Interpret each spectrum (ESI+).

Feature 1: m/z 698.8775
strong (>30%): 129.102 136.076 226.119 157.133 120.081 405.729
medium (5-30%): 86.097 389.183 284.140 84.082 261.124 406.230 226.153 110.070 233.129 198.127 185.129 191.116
Small ions: 157.133 C8H17N2O+, 136.076 C8H10NO+, 129.102 C6H13N2O+, 120.081 C8H10N+. Possible markers: 136.076 (tyrosine immonium), 120.081 (phenylalanine immonium). Retention 4.7 min.

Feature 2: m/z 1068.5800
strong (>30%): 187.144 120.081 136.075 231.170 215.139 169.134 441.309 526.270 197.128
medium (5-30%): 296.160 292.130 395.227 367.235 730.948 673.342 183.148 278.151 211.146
Best ion formula, uncertain: C52H79N10O14+. The selected precursor is its M+1 isotope peak. Retention 5.3 min.

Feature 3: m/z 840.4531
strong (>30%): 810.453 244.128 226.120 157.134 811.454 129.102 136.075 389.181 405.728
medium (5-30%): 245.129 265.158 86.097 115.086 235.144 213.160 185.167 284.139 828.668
Small ions: 129.102 C6H13N2O+, 115.086 C5H11N2O+, 86.097 C5H12N+. Possible markers: 86.097 (leucine or isoleucine immonium). Retention 4.4 min.

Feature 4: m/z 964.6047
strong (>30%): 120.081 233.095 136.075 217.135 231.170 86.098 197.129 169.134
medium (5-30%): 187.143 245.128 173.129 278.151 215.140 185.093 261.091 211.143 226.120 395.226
Small ions: 169.134 C9H17N2O+, 120.081 C8H10N+. Possible markers: 120.081 (phenylalanine immonium). Retention 5.5 min.

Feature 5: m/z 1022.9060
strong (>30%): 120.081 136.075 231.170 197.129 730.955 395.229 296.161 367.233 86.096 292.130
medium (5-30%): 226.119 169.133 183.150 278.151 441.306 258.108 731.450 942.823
Small ions: 120.081 C8H10N+, 86.096 C5H12N+. Possible markers: 120.081 (phenylalanine immonium), 86.096 (leucine or isoleucine immonium). Retention 5.3 min.

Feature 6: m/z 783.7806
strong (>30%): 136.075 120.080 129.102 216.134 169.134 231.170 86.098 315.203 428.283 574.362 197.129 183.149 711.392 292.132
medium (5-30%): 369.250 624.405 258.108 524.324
Small ions: 169.134 C9H17N2O+, 129.102 C6H13N2O+, 120.080 C8H10N+. Possible markers: 120.080 (phenylalanine immonium). Retention 5.1 min.

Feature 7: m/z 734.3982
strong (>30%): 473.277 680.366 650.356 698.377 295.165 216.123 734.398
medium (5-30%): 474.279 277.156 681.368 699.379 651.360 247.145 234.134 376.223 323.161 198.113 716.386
Precursor loses H2O to 716.386, 2 H2O to 698.377, 3 H2O to 680.366. Retention 4.3 min.

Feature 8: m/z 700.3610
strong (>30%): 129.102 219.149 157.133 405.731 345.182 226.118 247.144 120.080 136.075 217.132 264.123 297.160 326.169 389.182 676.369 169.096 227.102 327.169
Small ions: 129.102 C6H13N2O+, 120.080 C8H10N+. Possible markers: 120.080 (phenylalanine immonium). Formula candidates: C38H47FN7O5+ (score 0.27, explains 90%). Retention 4.5 min.

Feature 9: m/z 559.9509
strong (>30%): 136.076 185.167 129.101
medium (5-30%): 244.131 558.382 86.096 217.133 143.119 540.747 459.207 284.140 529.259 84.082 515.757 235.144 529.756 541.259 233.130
Small ions: 143.119 C7H15N2O+, 136.076 C8H10NO+, 86.096 C5H12N+. Possible markers: 136.076 (tyrosine immonium), 86.096 (leucine or isoleucine immonium). Retention 4.7 min.

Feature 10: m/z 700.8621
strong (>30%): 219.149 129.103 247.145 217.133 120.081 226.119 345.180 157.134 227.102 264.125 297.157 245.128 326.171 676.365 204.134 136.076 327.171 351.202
Small ions: 157.134 C8H17N2O+, 136.076 C8H10NO+, 129.103 C6H13N2O+, 120.081 C8H10N+. Possible markers: 136.076 (tyrosine immonium), 120.081 (phenylalanine immonium). Retention 4.5 min.

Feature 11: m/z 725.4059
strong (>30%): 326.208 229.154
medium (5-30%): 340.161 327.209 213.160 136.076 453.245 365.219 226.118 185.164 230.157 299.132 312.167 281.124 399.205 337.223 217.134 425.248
Small ions: 136.076 C8H10NO+. Possible markers: 136.076 (tyrosine immonium). Retention 5.0 min.

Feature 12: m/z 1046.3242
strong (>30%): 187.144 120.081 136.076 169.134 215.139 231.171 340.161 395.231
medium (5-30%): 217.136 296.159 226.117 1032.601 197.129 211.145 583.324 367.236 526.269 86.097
Small ions: 169.134 C9H17N2O+, 136.076 C8H10NO+, 120.081 C8H10N+. Possible markers: 136.076 (tyrosine immonium), 120.081 (phenylalanine immonium). Retention 5.4 min.

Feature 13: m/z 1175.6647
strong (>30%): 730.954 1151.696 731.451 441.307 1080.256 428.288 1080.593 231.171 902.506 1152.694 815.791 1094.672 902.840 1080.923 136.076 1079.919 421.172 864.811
Small ions: 136.076 C8H10NO+. Possible markers: 136.076 (tyrosine immonium). Retention 5.1 min.

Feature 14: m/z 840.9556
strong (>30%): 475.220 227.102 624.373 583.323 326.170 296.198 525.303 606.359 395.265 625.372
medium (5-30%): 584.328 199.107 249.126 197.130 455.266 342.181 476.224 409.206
Unknown. Retention 4.9 min.

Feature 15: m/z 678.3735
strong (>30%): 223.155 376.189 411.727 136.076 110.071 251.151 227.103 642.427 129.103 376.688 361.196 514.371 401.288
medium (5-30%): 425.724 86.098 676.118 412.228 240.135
Small ions: 136.076 C8H10NO+, 129.103 C6H13N2O+, 110.071 C5H8N3+. Possible markers: 136.076 (tyrosine immonium), 110.071 (histidine immonium). Retention 4.9 min.

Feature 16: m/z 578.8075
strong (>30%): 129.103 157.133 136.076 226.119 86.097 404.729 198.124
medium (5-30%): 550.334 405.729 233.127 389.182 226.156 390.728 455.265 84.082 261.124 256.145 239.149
Small ions: 157.133 C8H17N2O+, 136.076 C8H10NO+, 129.103 C6H13N2O+. Possible markers: 136.076 (tyrosine immonium). Retention 4.6 min.

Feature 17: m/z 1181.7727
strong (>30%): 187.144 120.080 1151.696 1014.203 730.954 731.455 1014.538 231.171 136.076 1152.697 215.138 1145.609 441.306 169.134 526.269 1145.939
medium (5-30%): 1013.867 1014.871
Small ions: 169.134 C9H17N2O+, 136.076 C8H10NO+, 120.080 C8H10N+. Possible markers: 136.076 (tyrosine immonium), 120.080 (phenylalanine immonium). Retention 5.4 min.

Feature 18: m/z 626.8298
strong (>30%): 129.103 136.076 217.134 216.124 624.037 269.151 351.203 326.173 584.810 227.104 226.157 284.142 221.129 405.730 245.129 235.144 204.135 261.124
Small ions: 136.076 C8H10NO+, 129.103 C6H13N2O+. Possible markers: 136.076 (tyrosine immonium). Retention 4.2 min.

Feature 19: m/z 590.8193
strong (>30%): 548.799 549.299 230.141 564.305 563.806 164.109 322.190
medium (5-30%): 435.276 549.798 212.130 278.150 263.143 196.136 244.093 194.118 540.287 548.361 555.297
Unassigned. Retention 4.2 min.

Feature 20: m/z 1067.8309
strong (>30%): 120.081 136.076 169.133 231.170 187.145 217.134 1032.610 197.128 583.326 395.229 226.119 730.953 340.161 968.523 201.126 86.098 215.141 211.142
Small ions: 136.076 C8H10NO+, 120.081 C8H10N+. Possible markers: 136.076 (tyrosine immonium), 120.081 (phenylalanine immonium). Retention 5.4 min.

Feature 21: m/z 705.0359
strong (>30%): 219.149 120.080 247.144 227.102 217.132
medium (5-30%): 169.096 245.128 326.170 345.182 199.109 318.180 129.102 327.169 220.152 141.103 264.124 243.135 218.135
Small ions: 141.103 C7H13N2O+, 120.080 C8H10N+. Possible markers: 120.080 (phenylalanine immonium). Retention 4.4 min.

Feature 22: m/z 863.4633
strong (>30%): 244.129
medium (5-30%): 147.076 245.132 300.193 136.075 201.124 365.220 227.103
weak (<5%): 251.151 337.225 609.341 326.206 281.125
Small ions: 147.076 C5H11N2O3+, 136.075 C8H10NO+. Retention 4.7 min.

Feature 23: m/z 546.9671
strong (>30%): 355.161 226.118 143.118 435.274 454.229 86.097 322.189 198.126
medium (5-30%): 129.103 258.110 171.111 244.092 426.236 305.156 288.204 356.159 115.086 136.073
Small ions: 129.103 C6H13N2O+, 115.086 C5H11N2O+, 86.097 C5H12N+. Possible markers: 86.097 (leucine or isoleucine immonium). Retention 4.7 min.

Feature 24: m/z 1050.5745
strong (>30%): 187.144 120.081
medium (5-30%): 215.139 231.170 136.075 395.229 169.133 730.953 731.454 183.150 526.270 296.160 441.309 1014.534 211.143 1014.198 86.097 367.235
Small ions: 120.081 C8H10N+. Possible markers: 120.081 (phenylalanine immonium). Retention 5.4 min.

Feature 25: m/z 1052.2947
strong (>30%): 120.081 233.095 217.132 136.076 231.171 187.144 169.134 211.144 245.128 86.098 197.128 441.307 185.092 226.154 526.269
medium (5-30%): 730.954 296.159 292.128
Small ions: 136.076 C8H10NO+, 120.081 C8H10N+. Possible markers: 136.076 (tyrosine immonium), 120.081 (phenylalanine immonium). Retention 5.6 min.

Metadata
Source given for the study: food metagenome
Acquired on: maXis
Preparation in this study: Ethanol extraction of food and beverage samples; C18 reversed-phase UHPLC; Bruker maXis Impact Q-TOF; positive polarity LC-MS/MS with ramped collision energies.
Run details: method: C18 RP-UHPLC, Bruker maXis Impact Q-TOF, positive mode LC-MS/MS; extract: ethanol; material: food and beverage
Data set: Global Foodomics dataset 3500
Accession: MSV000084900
